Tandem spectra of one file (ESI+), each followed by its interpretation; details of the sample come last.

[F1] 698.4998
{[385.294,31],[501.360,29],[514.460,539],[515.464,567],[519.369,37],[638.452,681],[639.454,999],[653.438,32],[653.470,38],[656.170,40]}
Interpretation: Candidate ion formulas, none certain: C42H68NO7+ (score 0.28, explains 89%). tR 311 s.

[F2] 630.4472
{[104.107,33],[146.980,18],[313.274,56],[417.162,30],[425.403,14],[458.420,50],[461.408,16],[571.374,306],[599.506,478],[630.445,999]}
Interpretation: Ion formula probably C32H66NNaO7P+. tR 314 s.

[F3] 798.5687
{[149.023,53] "C8H5O3+",[184.073,141] "C5H15NO4P+",[313.272,25],[391.286,193] "C24H39O4+",[425.399,37],[571.375,437] "C31H56O7P+",[599.502,238] "C39H67O4+",[630.444,999],[780.554,157] "C44H79NO8P+",[798.565,645] "C44H81NO9P+ precursor"}
Interpretation: Ion formula probably C44H81NO9P+. Likely class: Glycerophospholipids. This scan alone may not settle the call. Estimated probability 0.81. tR 314 s.

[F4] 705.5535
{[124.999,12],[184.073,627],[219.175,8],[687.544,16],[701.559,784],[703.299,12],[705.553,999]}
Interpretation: Ion formula probably C38H78N2O7P+. tR 316 s.

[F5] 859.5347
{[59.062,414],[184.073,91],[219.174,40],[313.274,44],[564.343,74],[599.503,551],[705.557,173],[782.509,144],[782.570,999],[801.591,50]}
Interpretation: Ion formula probably C45H80O13P+. tR 317 s.

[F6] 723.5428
{[146.981,5],[184.073,22],[352.357,10] "C23H46NO+",[540.475,151],[664.467,207] "C36H68NNaO6P+",[675.540,62],[723.541,999] "C39H77N2NaO6P+ precursor"}
Interpretation: A weak lead: SM 34:2;O2, C39H77N2O6P, [M+Na]+. Estimated probability 0.54. tR 318 s.

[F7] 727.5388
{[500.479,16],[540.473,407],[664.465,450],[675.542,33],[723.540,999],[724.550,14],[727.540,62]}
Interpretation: Ion formula probably C38H77N2NaO7P+. Another ion of the same compound would help confirm this. Much of the strong signal is not assigned to this ion. tR 318 s.

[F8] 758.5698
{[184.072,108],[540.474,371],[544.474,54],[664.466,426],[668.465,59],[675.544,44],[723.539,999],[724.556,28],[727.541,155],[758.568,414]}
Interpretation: The ion is C42H81NO8P+. This scan alone may not settle the call. tR 318 s.

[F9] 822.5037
{[217.158,41] "C15H21O+",[219.174,256] "C15H23O+",[260.163,30],[346.177,68],[564.342,239],[632.333,85],[688.393,68],[782.514,71],[817.541,298],[822.501,999] "C48H69N3NaO7+ precursor"}
Interpretation: Ion formula probably C48H69N3NaO7+. Estimated probability 0.61. tR 319 s.
Candidates for C48H69N3O7 [M+Na]+, with the chance of each: CC(C)(C)c1cc(Cn2c(=O)n(Cc3cc(C(C)(C)C)c(O)c(C(C)(C)C)c3)c(=O)n(C(O)c3cc(C(C)(C)C)c(O)c(C(C)(C)C)c3)c2=O)cc(C(C)(C)C)c1O (in silico) 0.05 | CC(C)(C)c1cc(Cn2c(=O)n(Cc3cc(C(C)(C)C)c(O)c(C(C)(C)C)c3)c(=O)n(Cc3cc(C(C)(C)C)c(O)c(C(C)(C)CO)c3)c2=O)cc(C(C)(C)C)c1O (in silico) 0.05 | CC(C)(C)c1cc(Cn2c(=O)n(Cc3cc(C(C)(C)C)c(O)c(C(C)(C)C)c3)c(=O)n(Cc3cc(C(C)(C)C)c(O)c(C(C)(C)C)c3O)c2=O)cc(C(C)(C)C)c1O (in silico) 0.03 | none of these 0.87

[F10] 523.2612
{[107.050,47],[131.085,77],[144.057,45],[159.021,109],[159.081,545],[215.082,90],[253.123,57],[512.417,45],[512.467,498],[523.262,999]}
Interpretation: Small ions: 131.085 C10H11+, 107.050 C7H7O+. tR 321 s.

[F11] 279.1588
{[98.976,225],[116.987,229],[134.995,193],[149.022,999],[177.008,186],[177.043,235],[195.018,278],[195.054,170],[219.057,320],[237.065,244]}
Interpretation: Ion formula probably C16H23O4+. Much of the strong signal is not assigned to this ion. tR 325 s.

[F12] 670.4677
{[119.086,287] "C9H11+",[385.295,29],[415.181,23],[519.368,40],[533.349,18],[621.346,415],[649.352,13],[653.442,999] "C40H61O7+",[666.386,49],[670.468,503] "C40H64NO7+ precursor"}
Interpretation: C40H64NO7+; most likely C40H60O7 as [M+NH4]+. No structure assigned. This scan alone may not settle the call. Estimated probability 0.74. tR 326 s.
Candidates for C40H60O7 [M+NH4]+, with the chance of each: CCCCCCCCCCCCCCCCCC(=O)OCC(O)C1OC(c2ccc(C)cc2)OC2COC(c3ccc(C)cc3)OC21 0.30 | none of these 0.70

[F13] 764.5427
{[313.271,29],[337.273,26],[469.364,199] "C24H54O6P+",[575.503,999] "C37H67O4+",[579.533,45] "C37H71O4+",[740.473,29],[740.548,467],[740.612,27],[747.517,71] "C40H76O10P+",[764.543,300] "C40H79NO10P+ precursor"}
Interpretation: Ion formula probably C40H79NO10P+. Likely class: Glycerophospholipids. Estimated probability 0.85. tR 330 s.

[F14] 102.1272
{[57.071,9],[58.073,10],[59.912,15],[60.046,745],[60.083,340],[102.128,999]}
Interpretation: Ion formula probably C6H16N+. tR 331 s.

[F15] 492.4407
{[102.128,170],[141.162,72],[149.024,101],[165.091,163] "C10H13O2+",[429.372,979] "C29H49O2+",[431.378,468] "C28H49NO2+•",[433.367,266] "C28H49O3+",[447.346,218],[475.286,157],[492.439,999] "C31H58NO3+ precursor"}
Interpretation: Ion formula probably C31H58NO3+. This scan alone may not settle the call. Estimated probability 0.76. tR 332 s.

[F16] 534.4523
{[88.113,515] "C5H14N+",[429.371,999] "C29H49O2+",[431.367,178] "C32H47+",[447.344,495],[492.401,316],[492.441,656] "C31H58NO3+",[505.367,132],[505.401,377],[505.439,556],[505.472,128]}
Interpretation: Ion formula probably C33H60NO4+. This scan alone may not settle the call. Estimated probability 0.72. tR 332 s.

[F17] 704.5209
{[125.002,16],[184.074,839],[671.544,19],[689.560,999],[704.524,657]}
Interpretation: The ion is C38H75NO8P+. tR 332 s.

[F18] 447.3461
{[57.072,141],[71.088,181],[85.102,177] "C6H13+",[149.023,999] "C8H5O3+",[167.034,168] "C8H7O4+",[289.180,205] "C18H25O3+",[391.284,406] "C24H39O4+",[429.373,234],[436.341,647],[447.348,544] "C28H47O4+ precursor"}
Interpretation: [M+H]+ of C28H46O4; a weak lead is CC(C)C(C)OC(=O)CC(C)C1CCC2C3C(O)CC4CC(=O)CCC4(C)C3CCC12C or something close to it. Likely class: Benzene and substituted derivatives. Estimated probability 0.56. tR 334 s.

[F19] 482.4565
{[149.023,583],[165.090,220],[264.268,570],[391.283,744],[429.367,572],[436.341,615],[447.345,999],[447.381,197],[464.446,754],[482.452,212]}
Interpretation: The ion is C30H60NO3+. Much of the strong signal is not assigned to this ion. tR 334 s.

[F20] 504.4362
{[264.270,831] "C18H34N+",[282.278,257] "C18H36NO+",[391.286,507],[429.367,475],[436.347,337],[447.345,273],[447.382,301] "C27H52NaO3+",[464.445,786],[482.463,185],[504.440,999] "C30H59NNaO3+ precursor"}
Interpretation: A weak lead: Cer 30:1;O2, C30H59NO3, [M+Na]+. This scan alone may not settle the call. Estimated probability 0.67. tR 334 s.

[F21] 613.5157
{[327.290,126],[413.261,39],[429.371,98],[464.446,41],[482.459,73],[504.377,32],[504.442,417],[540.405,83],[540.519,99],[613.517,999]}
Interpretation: Ion formula probably C40H69O4+. This scan alone may not settle the call. tR 334 s.

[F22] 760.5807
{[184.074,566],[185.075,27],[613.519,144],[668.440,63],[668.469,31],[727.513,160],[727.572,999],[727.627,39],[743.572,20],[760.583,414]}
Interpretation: Ion formula probably C42H83NO8P+. This scan alone may not settle the call. Much of the strong signal is not assigned to this ion. tR 335 s.

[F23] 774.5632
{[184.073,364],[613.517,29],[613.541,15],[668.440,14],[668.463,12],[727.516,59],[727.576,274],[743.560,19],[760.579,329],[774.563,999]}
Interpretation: Ion formula probably C42H81NO9P+. This scan alone may not settle the call. tR 335 s.

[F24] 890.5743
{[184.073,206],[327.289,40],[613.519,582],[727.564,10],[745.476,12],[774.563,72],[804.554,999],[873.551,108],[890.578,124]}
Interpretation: Ion formula probably C46H85NO13P+. tR 335 s.

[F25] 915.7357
{[327.289,74] "C20H39O3+",[469.332,103],[469.365,209],[613.520,999],[774.562,28],[804.553,538],[873.547,97],[890.511,18],[890.579,114],[915.742,70] "C58H100NaO6+ precursor"}
Interpretation: Ion formula probably C58H100NaO6+. This scan alone may not settle the call. Estimated probability 0.77. tR 335 s.
Candidates for C29H50O3 [2M+Na]+, with the chance of each: Tocopherylquinone, CC1=C(C)C(=O)C(CCC(C)(O)CCCC(C)CCCC(C)CCCC(C)C)=C(C)C1=O 0.30 | none of these 0.70

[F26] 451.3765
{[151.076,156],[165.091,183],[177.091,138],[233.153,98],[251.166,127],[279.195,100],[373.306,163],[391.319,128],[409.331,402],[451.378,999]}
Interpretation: Neutral losses: C3H6 to 409.331. tR 336 s.

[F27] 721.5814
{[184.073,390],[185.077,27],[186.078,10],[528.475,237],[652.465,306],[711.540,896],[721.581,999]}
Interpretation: Ion formula probably C39H82N2O7P+. This scan alone may not settle the call. tR 336 s.

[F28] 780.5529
{[184.073,216] "C5H15NO4P+",[754.537,133] "C42H77NO8P+",[778.053,7],[780.554,999] "C44H79NO8P+ precursor"}
Interpretation: C44H79NO8P+; most likely C44H78NO8P as [M+H]+. No structure assigned. Likely class: Glycerophospholipids. Estimated probability 0.81. tR 338 s.

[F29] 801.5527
{[203.143,40],[219.175,999] "C15H23O+",[219.923,11],[220.142,23],[728.464,51] "C44H62N3O6+",[784.527,320] "C48H70N3O6+",[798.981,19],[801.551,915] "C48H73N4O6+ precursor"}
Interpretation: Tentatively Irganox 3114, CC(C)(C)c1cc(Cn2c(=O)n(Cc3cc(C(C)(C)C)c(O)c(C(C)(C)C)c3)c(=O)n(Cc3cc(C(C)(C)C)c(O)c(C(C)(C)C)c3)c2=O)cc(C(C)(C)C)c1O (C48H69N3O6, [M+NH4]+). Likely class: Benzene and substituted derivatives. Estimated probability 0.66. tR 338 s.
Candidates for C48H69N3O6 [M+NH4]+, with the chance of each: Irganox 3114, CC(C)(C)c1cc(Cn2c(=O)n(Cc3cc(C(C)(C)C)c(O)c(C(C)(C)C)c3)c(=O)n(Cc3cc(C(C)(C)C)c(O)c(C(C)(C)C)c3)c2=O)cc(C(C)(C)C)c1O 0.66 | none of these 0.34

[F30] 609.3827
{[59.063,275],[184.070,13],[327.080,319],[383.137,416],[387.144,29],[439.204,819] "C26H32O4P+",[495.266,606] "C30H40O4P+",[551.327,999] "C34H48O4P+",[609.380,800] "C36H54N2O4P+ precursor"}
Interpretation: Ion formula probably C36H54N2O4P+. Another ion of the same compound would help confirm this. Estimated probability 0.83. tR 341 s.

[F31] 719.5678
{[125.002,10],[184.073,469] "C5H15NO4P+",[327.076,31],[383.143,36],[439.204,77],[495.270,51],[551.331,66],[609.383,124],[609.559,15],[719.569,999] "C39H80N2O7P+ precursor"}
Interpretation: Ion formula probably C39H80N2O7P+. This scan alone may not settle the call. Estimated probability 0.72. tR 341 s.

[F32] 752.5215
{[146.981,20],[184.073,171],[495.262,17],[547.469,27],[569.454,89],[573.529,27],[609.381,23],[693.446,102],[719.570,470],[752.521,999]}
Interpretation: Ion formula probably C40H76NNaO8P+. tR 341 s.

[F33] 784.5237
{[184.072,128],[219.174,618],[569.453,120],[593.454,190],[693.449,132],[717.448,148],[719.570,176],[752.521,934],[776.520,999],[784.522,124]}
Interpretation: Ion formula probably C48H70N3O6+. Much of the strong signal is not assigned to this ion. tR 341 s.

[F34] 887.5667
{[184.073,34],[185.077,10],[269.226,12],[341.305,96] "C21H41O3+",[627.535,999] "C41H71O4+",[830.570,78],[832.583,15],[833.577,490],[887.564,167] "C47H84O13P+ precursor"}
Interpretation: C47H84O13P+; most likely C47H83O13P as [M+H]+. No structure assigned. Likely class: Glycerophospholipids. Estimated probability 0.87. tR 353 s.

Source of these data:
Sample origin: Mus musculus
Preparation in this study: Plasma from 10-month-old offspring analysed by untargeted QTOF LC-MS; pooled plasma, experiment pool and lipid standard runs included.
Sample metadata: time: 10 months; material: plasma; treatment: maternal control diet plus BPA
Title: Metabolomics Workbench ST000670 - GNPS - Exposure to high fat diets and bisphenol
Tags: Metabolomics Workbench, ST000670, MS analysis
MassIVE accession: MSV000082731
